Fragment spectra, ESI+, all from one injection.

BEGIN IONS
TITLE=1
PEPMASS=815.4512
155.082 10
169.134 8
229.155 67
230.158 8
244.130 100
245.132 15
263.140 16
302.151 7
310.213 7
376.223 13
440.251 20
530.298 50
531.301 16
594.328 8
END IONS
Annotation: By mass alone: 169.134 C9H17N2O+, 155.082 C7H11N2O2+. RT = 5.1 min

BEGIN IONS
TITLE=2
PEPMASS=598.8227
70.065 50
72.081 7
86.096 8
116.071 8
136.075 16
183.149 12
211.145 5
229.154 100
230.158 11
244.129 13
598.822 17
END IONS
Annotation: By mass alone: 116.071 C5H10NO2+, 86.096 C5H12N+, 72.081 C4H10N+, 70.065 C4H8N+. Often a marker: 70.065 (proline immonium); isomers are possible. RT = 8.5 min

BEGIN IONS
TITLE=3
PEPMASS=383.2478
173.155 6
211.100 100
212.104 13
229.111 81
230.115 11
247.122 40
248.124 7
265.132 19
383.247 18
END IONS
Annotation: Candidate ion formulas, none certain: C19H35N4O2S+, score 0.24. RT = 10.7 min

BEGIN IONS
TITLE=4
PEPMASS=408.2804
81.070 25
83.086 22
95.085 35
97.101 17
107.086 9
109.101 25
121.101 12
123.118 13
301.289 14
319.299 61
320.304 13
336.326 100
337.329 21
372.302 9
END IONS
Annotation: By mass alone: 109.101 C8H13+, 97.101 C7H13+, 95.085 C7H11+, 83.086 C6H11+, 81.070 C6H9+. RT = 17.2 min

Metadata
MS platform: impact
Run type: blank
Study: Burkholderia trimethoprim LB
Tags: Burkholderia, Trimethoprim
